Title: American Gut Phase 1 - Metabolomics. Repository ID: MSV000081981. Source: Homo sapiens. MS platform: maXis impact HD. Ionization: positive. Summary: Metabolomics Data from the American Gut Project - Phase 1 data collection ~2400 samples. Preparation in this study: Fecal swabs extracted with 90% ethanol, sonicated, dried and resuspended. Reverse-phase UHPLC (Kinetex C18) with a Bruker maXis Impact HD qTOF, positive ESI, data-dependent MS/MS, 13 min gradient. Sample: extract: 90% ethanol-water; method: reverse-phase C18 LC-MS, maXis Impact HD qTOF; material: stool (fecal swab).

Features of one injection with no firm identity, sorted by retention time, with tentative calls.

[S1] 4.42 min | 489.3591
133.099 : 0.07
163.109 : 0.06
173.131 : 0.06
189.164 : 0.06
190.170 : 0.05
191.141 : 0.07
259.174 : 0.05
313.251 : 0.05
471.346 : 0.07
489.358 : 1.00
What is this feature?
Ion formula probably C30H49O5+.

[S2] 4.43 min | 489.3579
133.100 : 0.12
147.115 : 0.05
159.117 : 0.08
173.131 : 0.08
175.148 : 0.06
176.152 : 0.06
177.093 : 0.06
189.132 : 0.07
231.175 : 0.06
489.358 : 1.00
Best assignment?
Ion formula C30H49O5+; adduct and structure open.

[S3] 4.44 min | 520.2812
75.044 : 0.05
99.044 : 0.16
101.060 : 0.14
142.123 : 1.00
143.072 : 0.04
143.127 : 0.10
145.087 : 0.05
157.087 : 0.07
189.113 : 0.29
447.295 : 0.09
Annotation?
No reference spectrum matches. No confident formula. By mass alone: 142.123 C8H16NO+, 101.060 C5H9O2+, 99.044 C5H7O2+.

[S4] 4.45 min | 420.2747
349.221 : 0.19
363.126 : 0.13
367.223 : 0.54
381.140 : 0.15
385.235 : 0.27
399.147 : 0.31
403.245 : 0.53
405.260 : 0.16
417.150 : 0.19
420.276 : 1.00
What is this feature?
Ion formula probably C24H38NO5+.

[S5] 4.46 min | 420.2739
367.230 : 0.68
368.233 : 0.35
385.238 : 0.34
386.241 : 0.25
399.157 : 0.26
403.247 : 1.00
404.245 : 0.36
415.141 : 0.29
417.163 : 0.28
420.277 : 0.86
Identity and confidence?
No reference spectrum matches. No confident formula. Precursor loses NH3 to 403.247.

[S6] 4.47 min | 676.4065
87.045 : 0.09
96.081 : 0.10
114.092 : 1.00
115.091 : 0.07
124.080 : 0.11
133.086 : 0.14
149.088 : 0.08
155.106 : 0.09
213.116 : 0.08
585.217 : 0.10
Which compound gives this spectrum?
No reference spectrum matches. No confident formula. By mass alone: 114.092 C6H12NO+, 96.081 C6H10N+, 87.045 C4H7O2+.

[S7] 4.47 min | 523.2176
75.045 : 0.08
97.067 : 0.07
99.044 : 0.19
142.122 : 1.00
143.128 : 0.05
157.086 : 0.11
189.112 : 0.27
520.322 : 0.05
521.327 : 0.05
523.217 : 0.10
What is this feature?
Ion formula probably C24H36NaO11+. A better scan would help confirm this. Much of the strong signal is not assigned to this ion.

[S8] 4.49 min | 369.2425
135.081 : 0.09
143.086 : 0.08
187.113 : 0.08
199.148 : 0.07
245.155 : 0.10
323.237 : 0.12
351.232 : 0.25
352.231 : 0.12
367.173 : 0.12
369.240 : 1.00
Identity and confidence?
Ion formula C24H33O3+; adduct and structure open.

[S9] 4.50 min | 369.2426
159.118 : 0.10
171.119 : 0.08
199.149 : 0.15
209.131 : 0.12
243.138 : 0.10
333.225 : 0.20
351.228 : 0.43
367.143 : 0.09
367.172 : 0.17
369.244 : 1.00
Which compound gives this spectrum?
Ion formula probably C24H33O3+.

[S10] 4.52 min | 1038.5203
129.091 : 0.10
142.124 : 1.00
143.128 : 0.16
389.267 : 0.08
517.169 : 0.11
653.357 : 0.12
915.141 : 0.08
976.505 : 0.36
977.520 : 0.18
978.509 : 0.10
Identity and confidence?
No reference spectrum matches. No confident formula. By mass alone: 129.091 C7H13O2+.

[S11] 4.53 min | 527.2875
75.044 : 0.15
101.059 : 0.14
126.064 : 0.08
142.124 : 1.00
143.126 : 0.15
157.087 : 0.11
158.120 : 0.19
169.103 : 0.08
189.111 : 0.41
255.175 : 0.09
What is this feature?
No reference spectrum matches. No confident formula. By mass alone: 75.044 C3H7O2+.

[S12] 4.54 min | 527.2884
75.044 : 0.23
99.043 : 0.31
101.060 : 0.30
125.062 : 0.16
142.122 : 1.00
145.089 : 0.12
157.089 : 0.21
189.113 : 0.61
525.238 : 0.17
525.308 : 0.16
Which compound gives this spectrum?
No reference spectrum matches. No confident formula. By mass alone: 101.060 C5H9O2+, 75.044 C3H7O2+.

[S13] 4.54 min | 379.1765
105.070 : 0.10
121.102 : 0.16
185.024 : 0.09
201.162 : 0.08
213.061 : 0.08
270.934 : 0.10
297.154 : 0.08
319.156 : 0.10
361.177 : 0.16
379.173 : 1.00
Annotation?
Ion formula probably C20H27O7+. A better scan would help confirm this.

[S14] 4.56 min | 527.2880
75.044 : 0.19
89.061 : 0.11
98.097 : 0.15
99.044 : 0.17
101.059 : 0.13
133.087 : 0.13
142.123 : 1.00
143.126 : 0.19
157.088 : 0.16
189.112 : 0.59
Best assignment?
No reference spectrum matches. No confident formula. By mass alone: 142.123 C8H16NO+, 99.044 C5H7O2+, 98.097 C6H12N+, 75.044 C3H7O2+.

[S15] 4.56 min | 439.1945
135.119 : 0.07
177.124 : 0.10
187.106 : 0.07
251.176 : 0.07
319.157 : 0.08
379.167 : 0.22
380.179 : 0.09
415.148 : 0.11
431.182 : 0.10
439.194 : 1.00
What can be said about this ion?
Ion formula probably C20H32NaO9+.
